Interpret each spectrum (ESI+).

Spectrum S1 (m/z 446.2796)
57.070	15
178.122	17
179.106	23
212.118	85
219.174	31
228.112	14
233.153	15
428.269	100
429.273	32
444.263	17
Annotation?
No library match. Formula: undetermined. Precursor loses H2O to 428.269. Low-mass fragments fit 57.070 C4H9+. Eluted at 1539 s.

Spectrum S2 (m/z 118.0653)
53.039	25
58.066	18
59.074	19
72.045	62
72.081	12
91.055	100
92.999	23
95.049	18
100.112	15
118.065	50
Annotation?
The ion is C8H8N+. Eluted at 1540 s.

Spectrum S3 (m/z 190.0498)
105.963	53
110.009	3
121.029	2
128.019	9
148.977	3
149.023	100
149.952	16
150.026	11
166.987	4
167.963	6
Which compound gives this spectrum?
Ion formula probably C10H8NO3+. (p = 0.53). Eluted at 1540 s.
Assigned peaks: m/z 149.023 C8H5O3+ loss of C2H3N

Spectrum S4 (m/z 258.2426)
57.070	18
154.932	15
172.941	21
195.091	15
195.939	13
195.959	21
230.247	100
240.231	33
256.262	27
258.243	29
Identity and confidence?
The ion is C15H32NO2+. Eluted at 1541 s.

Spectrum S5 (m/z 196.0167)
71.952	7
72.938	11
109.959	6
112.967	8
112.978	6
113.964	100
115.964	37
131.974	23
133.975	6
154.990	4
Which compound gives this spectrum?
Likely inorganic or metal-containing ion. (p = 0.80). Eluted at 1542 s.

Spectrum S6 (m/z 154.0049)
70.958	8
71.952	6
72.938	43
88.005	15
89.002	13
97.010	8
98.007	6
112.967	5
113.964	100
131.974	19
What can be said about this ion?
Likely inorganic or metal-containing ion. (p = 0.80). Eluted at 1543 s.

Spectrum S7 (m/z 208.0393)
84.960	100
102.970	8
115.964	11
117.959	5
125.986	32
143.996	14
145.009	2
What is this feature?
Reads as calcium adduct ion (CaC7H10N3O2+). (p = 0.80). Eluted at 1545 s.

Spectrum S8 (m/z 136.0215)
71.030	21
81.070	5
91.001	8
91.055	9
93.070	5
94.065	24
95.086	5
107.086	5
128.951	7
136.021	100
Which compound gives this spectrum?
Ion formula probably C7H6NS+. This spectrum alone may not be enough to confirm it. Eluted at 1545 s.

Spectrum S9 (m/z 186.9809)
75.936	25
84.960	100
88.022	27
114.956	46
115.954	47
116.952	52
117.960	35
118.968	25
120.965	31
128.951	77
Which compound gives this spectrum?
Likely inorganic or metal-containing ion. (p = 0.80). Eluted at 1545 s.

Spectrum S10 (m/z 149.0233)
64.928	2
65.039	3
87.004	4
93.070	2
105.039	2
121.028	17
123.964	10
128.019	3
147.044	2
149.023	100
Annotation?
Ion formula probably C8H5O3+. Eluted at 1546 s.

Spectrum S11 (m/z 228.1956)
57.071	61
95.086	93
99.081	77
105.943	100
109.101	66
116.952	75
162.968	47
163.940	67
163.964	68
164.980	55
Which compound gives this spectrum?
Ion formula probably C13H26NO2+. Eluted at 1546 s.

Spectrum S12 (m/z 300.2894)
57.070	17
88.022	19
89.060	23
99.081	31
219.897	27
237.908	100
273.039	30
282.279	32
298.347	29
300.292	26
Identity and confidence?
The ion is C18H38NO2+. Eluted at 1547 s.

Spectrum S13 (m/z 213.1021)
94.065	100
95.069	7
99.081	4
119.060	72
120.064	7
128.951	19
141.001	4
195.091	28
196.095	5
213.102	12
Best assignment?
[M+H]+ of C13H12N2O, probably 1,3-Diphenylurea, O=C(Nc1ccccc1)Nc1ccccc1. Class: Benzene and substituted derivatives. (p = 0.73). Eluted at 1547 s.
Assigned peaks: m/z 213.102 C13H13N2O+ (precursor); m/z 195.091 C13H11N2+ loss of H2O; m/z 119.060 C7H7N2+ loss of C6H6O; m/z 94.065 C6H8N+
Structure candidates for C13H12N2O [M+H]+, most likely first: 1,3-Diphenylurea, O=C(Nc1ccccc1)Nc1ccccc1 (73%); none of these (27%)

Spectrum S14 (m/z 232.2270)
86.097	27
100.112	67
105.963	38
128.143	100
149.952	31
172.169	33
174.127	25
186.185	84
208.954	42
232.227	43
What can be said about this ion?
Ion formula probably C13H30NO2+. (p = 0.79). Eluted at 1548 s.
Assigned peaks: m/z 232.227 C13H30NO2+ (precursor); m/z 186.185 C11H24NO+ loss of C2H6O; m/z 172.169 C10H22NO+ loss of C3H8O; m/z 128.143 C8H18N+; m/z 100.112 C6H14N+; m/z 86.097 C5H12N+

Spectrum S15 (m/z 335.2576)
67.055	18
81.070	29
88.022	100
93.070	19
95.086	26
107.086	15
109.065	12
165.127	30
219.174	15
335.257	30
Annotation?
The ion is C21H35O3+. (p = 1.00). Eluted at 1549 s.
Assigned peaks: m/z 335.257 C21H35O3+ (precursor); m/z 219.174 C15H23O+; m/z 165.127 C11H17O+; m/z 109.065 C7H9O+; m/z 107.086 C8H11+; m/z 95.086 C7H11+; m/z 93.070 C7H9+; m/z 81.070 C6H9+; m/z 67.055 C5H7+

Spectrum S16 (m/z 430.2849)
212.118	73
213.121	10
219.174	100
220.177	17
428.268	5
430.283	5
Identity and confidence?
Ion formula probably C28H36N3O+. (p = 0.63). Eluted at 1550 s.
Assigned peaks: m/z 430.283 C28H36N3O+ (precursor); m/z 219.174 C15H23O+; m/z 212.118 C13H14N3+
Structure candidates for C28H35N3O [M+H]+, most likely first: CC(C)(C)c1cc(CNC(=Nc2ccccc2)Nc2ccccc2)cc(C(C)(C)C)c1O (in silico) (13%); none of these (87%)

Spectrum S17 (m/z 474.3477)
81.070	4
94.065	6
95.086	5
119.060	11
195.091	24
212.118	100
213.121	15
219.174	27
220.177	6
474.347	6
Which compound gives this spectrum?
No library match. Formula: undetermined. Low-mass fragments fit 119.060 C7H7N2+, 94.065 C6H8N+. Eluted at 1553 s.

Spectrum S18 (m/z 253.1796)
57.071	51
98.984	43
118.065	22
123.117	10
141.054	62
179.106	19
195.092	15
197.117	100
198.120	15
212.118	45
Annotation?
C15H25O3+; most likely C15H24O3 as [M+H]+. No structure assigned. (p = 0.76). Eluted at 1553 s.
Assigned peaks: m/z 197.117 C11H17O3+ loss of C4H8; m/z 179.106 C11H15O2+ loss of C4H10O; m/z 141.054 C7H9O3+; m/z 123.117 C9H15+; m/z 57.071 C4H9+

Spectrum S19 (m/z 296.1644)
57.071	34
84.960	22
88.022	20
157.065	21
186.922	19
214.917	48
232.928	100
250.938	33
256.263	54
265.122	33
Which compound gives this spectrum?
The ion is C19H22NO2+. Some main peaks are unassigned, so the spectrum may be mixed. Eluted at 1554 s.

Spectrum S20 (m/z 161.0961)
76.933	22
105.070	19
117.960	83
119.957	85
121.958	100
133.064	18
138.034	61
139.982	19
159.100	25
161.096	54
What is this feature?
Ion formula probably C11H13O+. This spectrum alone may not be enough to confirm it. Some main peaks are unassigned, so the spectrum may be mixed. Eluted at 1555 s.

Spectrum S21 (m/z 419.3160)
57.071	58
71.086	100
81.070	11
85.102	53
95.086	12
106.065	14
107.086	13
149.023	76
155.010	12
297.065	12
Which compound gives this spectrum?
[M+H]+ of C26H42O4; a weak lead is Diisononyl phthalate, CC(C)CCCCCCOC(=O)c1ccccc1C(=O)OCCCCCCC(C)C or something close to it. Class: Benzene and substituted derivatives. (p = 0.60). Eluted at 1558 s.
Assigned peaks: m/z 149.023 C8H5O3+; m/z 107.086 C8H11+; m/z 95.086 C7H11+; m/z 85.102 C6H13+; m/z 81.070 C6H9+; m/z 71.086 C5H11+; m/z 57.071 C4H9+
Structure candidates for C26H42O4 [M+H]+, most likely first: Diisononyl phthalate, CC(C)CCCCCCOC(=O)c1ccccc1C(=O)OCCCCCCC(C)C (60%); Bis(3,5,5-trimethylhexyl) phthalate, CC(CCOC(=O)c1ccccc1C(=O)OCCC(C)CC(C)(C)C)CC(C)(C)C (4%); none of these (36%)

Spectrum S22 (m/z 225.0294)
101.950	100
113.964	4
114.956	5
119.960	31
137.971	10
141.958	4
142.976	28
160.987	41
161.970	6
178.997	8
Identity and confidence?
Likely inorganic or metal-containing ion. (p = 0.80). Eluted at 1558 s.

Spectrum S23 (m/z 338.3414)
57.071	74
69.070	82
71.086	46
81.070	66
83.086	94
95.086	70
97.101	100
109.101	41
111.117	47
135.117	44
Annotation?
Likely the lipid FA 22:1 amide (C22H43NO, [M+H]+). (p = 0.85). Eluted at 1560 s.
Assigned peaks: m/z 135.117 C10H15+; m/z 111.117 C8H15+; m/z 109.101 C8H13+; m/z 97.101 C7H13+; m/z 95.086 C7H11+; m/z 83.086 C6H11+; m/z 81.070 C6H9+; m/z 71.086 C5H11+; m/z 69.070 C5H9+; m/z 57.071 C4H9+

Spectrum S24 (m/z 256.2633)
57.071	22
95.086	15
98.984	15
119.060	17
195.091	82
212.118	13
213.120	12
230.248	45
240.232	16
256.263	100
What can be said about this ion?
Ion formula probably C16H34NO+. Eluted at 1564 s.

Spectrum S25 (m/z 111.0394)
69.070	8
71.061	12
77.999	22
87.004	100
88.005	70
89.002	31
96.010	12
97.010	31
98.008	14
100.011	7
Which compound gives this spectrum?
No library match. Formula: undetermined. Eluted at 1565 s.

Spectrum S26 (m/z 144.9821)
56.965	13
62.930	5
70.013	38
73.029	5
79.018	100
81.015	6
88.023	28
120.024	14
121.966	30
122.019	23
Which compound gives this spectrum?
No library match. Formula: undetermined. Eluted at 1566 s.

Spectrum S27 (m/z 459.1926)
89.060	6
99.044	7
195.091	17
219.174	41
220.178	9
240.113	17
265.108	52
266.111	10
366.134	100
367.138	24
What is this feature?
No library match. Formula: undetermined. Low-mass fragments fit 99.044 C5H7O2+, 89.060 C4H9O2+. Eluted at 1570 s.

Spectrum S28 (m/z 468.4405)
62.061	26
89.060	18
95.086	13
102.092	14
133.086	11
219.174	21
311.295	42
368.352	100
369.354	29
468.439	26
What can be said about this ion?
Ion formula probably C29H58NO3+. (p = 0.84). Eluted at 1571 s.
Assigned peaks: m/z 468.439 C29H58NO3+ (precursor); m/z 368.352 C23H46NO2+; m/z 311.295 C20H39O2+; m/z 219.174 C15H23O+; m/z 102.092 C5H12NO+; m/z 95.086 C7H11+; m/z 62.061 C2H8NO+
Structure candidates for C29H57NO3 [M+H]+, most likely first: CCCCCCCCCCCCCCCCCC(=O)OCCN1C(C)(C)CC(O)CC1(C)C (15%); none of these (85%)

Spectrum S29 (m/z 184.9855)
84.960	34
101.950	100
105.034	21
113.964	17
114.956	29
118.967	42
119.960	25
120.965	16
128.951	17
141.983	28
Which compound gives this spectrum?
Likely inorganic or metal-containing ion. (p = 0.80). Eluted at 1575 s.

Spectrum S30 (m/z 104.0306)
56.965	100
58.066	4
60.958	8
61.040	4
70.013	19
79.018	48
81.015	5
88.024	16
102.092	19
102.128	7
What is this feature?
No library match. Formula: undetermined. Eluted at 1577 s.

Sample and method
Species: Nelumbo nucifera
Mass spectrometer: Q Exactive
Study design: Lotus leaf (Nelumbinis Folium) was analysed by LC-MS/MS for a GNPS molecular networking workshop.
Sample metadata: material: leaf; method: Q Exactive
Title: Workshop molecular network
